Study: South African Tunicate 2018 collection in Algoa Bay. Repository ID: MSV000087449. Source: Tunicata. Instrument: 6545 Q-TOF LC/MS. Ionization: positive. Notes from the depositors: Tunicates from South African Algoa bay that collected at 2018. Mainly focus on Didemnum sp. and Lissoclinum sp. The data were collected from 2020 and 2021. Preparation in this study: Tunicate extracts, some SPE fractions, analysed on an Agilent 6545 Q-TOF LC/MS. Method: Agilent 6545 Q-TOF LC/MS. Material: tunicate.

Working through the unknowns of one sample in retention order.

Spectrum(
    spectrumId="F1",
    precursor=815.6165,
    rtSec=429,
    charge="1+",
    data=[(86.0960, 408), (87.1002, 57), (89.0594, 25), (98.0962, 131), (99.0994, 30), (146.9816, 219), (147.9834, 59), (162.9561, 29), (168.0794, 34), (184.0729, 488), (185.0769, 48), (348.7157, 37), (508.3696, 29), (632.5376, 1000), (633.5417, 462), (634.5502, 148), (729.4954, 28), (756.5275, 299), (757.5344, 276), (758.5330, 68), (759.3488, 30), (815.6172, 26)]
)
Small ions: 98.0962 C6H12N+, 86.0960 C5H12N+.

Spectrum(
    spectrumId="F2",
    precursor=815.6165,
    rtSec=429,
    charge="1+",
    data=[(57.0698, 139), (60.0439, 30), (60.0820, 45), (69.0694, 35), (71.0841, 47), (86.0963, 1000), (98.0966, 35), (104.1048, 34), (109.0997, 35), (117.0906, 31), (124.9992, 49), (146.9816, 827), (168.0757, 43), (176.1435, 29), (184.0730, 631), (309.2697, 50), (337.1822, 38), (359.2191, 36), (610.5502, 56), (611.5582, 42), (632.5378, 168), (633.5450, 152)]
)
Small ions: 86.0963 C5H12N+, 57.0698 C4H9+.

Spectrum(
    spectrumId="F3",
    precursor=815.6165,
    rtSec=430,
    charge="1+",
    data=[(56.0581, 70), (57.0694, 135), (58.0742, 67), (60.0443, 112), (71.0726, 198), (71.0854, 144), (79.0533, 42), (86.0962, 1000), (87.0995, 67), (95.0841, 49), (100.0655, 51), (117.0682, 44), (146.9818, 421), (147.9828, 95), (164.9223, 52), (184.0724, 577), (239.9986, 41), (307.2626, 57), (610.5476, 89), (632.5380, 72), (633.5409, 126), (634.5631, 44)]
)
Small ions: 86.0962 C5H12N+, 71.0854 C5H11+, 60.0443 C2H6NO+, 57.0694 C4H9+.

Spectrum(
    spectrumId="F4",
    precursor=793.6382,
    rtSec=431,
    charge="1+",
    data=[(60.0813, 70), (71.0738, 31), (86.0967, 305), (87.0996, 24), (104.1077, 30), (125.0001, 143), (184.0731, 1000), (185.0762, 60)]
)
C43H90N2O8P+; most likely C43H86NO8P as [M+NH4]+. No structure assigned.
Assigned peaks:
  184.0731: C5H15NO4P+
  125.0001: C2H6O4P+
  86.0967: C5H12N+
  60.0813: C3H10N+

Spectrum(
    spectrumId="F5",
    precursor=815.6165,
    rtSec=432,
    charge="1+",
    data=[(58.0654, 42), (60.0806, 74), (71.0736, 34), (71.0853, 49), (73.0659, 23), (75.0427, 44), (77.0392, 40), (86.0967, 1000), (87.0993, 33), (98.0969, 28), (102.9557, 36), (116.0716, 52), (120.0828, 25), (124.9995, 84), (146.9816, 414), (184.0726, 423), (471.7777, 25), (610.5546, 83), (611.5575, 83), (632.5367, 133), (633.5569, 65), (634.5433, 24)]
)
Small ions: 86.0967 C5H12N+, 60.0806 C3H10N+.

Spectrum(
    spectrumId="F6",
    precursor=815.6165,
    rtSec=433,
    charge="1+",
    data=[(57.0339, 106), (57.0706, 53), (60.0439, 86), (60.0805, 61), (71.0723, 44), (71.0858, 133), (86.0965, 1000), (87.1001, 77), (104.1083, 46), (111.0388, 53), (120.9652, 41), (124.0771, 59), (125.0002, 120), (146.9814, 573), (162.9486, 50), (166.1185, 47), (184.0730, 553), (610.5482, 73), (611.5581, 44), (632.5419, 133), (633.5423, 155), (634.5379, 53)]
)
Small ions: 86.0965 C5H12N+, 71.0858 C5H11+, 60.0805 C3H10N+, 60.0439 C2H6NO+, 57.0706 C4H9+, 57.0339 C3H5O+.

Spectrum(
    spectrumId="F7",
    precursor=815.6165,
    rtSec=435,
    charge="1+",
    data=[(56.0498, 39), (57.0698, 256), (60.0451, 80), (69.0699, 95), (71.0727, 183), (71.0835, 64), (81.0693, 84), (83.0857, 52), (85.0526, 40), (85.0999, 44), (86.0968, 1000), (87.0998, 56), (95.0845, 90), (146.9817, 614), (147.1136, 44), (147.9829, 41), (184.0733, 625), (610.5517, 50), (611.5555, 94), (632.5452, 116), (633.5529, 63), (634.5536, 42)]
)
Small ions: 86.0968 C5H12N+, 83.0857 C6H11+, 81.0693 C6H9+, 69.0699 C5H9+, 60.0451 C2H6NO+, 57.0698 C4H9+.

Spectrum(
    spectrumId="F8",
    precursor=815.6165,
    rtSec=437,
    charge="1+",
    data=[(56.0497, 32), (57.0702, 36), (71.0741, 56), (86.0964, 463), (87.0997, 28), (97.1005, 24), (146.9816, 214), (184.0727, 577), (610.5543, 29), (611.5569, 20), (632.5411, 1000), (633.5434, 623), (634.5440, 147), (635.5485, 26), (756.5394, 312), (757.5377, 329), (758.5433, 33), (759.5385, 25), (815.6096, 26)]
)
Neutral losses: C3H9N to 756.5394. Small ions: 86.0964 C5H12N+.

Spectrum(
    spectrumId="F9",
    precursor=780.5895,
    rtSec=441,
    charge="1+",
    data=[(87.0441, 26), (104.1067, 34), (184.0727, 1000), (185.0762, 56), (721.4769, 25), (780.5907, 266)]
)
Ion formula probably C45H83NO7P+.
Assigned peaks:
  780.5907: precursor
  184.0727: C5H15NO4P+

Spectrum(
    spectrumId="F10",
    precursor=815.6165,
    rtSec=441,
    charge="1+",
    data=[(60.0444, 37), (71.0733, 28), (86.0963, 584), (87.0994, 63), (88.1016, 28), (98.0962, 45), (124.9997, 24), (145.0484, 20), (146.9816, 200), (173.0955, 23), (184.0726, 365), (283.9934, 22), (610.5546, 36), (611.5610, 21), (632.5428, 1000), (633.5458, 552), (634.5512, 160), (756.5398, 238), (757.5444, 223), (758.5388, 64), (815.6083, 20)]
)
Neutral losses: C3H9N to 756.5398. Small ions: 86.0963 C5H12N+.

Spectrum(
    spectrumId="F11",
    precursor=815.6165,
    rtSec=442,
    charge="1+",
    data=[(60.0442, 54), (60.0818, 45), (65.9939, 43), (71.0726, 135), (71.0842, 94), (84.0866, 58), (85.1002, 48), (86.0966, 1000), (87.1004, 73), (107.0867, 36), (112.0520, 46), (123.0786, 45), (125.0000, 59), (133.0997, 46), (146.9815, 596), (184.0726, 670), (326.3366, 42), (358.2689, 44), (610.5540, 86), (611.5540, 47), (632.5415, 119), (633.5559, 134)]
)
Small ions: 86.0966 C5H12N+, 60.0442 C2H6NO+.

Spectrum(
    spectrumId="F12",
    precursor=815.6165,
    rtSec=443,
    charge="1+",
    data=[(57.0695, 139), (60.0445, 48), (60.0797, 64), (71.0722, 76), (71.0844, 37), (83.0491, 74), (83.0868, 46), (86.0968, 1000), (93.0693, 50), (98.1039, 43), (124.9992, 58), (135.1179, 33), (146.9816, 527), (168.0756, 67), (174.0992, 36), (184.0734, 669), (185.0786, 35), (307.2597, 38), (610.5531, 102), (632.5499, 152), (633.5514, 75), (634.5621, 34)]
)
Small ions: 93.0693 C7H9+, 86.0968 C5H12N+, 57.0695 C4H9+.

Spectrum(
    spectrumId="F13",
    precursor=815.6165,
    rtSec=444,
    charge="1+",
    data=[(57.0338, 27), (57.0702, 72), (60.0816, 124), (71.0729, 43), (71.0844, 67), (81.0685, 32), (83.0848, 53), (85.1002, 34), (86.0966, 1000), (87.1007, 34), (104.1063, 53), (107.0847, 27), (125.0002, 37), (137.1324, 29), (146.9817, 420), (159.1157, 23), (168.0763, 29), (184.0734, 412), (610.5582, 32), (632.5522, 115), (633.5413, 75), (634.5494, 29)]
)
Small ions: 104.1063 C5H14NO+, 86.0966 C5H12N+, 83.0848 C6H11+, 60.0816 C3H10N+, 57.0702 C4H9+.

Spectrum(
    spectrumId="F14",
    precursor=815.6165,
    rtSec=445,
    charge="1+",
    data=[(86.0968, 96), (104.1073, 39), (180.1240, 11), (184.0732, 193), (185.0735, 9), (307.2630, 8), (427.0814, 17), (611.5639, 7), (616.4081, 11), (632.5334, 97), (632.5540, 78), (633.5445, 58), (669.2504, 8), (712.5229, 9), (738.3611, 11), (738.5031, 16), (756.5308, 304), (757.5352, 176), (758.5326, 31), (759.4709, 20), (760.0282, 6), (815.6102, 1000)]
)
Small ions: 104.1073 C5H14NO+, 86.0968 C5H12N+.

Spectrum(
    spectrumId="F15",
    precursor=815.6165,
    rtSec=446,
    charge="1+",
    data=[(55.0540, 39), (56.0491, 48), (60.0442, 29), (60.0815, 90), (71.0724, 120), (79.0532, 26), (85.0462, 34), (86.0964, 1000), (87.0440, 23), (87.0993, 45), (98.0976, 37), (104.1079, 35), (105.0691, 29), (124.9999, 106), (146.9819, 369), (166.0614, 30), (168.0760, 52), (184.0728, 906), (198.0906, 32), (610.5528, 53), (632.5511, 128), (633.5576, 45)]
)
Small ions: 168.0760 C7H10N3O2+, 86.0964 C5H12N+, 60.0815 C3H10N+.

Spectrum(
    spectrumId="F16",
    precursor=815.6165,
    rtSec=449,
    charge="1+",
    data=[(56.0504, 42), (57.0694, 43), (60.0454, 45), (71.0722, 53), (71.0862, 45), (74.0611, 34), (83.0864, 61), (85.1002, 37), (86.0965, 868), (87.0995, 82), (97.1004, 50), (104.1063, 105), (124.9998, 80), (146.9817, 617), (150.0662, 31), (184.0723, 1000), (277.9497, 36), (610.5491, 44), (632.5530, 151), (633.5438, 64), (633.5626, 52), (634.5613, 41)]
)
Small ions: 104.1063 C5H14NO+, 86.0965 C5H12N+.

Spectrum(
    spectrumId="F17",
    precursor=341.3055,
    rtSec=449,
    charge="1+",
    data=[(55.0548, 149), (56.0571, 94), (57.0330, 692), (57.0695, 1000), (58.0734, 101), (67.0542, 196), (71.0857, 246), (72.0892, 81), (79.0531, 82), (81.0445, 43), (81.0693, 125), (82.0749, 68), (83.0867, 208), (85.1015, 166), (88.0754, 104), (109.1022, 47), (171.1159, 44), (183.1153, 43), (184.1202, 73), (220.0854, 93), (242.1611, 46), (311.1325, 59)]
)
A weak lead: MG 18:0, C21H42O4, [M+H-H2O]+.
Assigned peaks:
  85.1015: C6H13+
  81.0693: C6H9+
  71.0857: C5H11+
  67.0542: C5H7+
  57.0695: C4H9+
  57.0330: C3H5O+
  55.0548: C4H7+

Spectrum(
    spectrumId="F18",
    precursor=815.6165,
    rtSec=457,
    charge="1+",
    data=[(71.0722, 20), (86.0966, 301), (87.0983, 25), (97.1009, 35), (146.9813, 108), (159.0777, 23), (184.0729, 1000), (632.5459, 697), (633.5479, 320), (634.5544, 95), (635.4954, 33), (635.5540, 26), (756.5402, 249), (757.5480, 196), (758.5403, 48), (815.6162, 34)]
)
Neutral losses: C3H9N to 756.5402. Small ions: 86.0966 C5H12N+.

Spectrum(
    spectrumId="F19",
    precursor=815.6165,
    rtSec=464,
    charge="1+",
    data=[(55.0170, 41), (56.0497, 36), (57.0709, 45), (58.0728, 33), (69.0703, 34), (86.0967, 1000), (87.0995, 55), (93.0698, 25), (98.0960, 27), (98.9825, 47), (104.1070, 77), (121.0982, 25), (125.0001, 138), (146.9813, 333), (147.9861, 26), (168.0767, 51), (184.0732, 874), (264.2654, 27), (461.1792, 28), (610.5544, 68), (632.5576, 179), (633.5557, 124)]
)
Small ions: 104.1070 C5H14NO+, 86.0967 C5H12N+.

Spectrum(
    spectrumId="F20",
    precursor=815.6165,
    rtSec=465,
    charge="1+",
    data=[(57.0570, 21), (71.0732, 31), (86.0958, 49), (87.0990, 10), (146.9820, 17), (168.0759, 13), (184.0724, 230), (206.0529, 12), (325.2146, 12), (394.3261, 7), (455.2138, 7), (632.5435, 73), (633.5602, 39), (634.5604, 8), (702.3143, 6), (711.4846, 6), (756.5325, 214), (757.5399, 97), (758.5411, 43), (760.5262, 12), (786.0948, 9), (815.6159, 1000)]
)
Small ions: 168.0759 C7H10N3O2+, 86.0958 C5H12N+.

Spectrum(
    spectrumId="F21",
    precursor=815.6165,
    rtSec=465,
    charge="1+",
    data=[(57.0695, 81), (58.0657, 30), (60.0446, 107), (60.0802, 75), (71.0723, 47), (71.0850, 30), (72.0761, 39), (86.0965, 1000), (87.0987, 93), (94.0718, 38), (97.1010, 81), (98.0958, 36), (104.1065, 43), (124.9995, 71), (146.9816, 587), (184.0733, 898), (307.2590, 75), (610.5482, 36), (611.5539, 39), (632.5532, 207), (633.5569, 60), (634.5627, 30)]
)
Small ions: 97.1010 C7H13+, 86.0965 C5H12N+, 60.0802 C3H10N+, 60.0446 C2H6NO+, 57.0695 C4H9+.

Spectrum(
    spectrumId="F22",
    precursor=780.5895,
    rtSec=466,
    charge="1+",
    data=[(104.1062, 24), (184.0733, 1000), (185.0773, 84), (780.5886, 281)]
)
Ion formula probably C45H83NO7P+.
Assigned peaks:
  780.5886: precursor
  184.0733: C5H15NO4P+
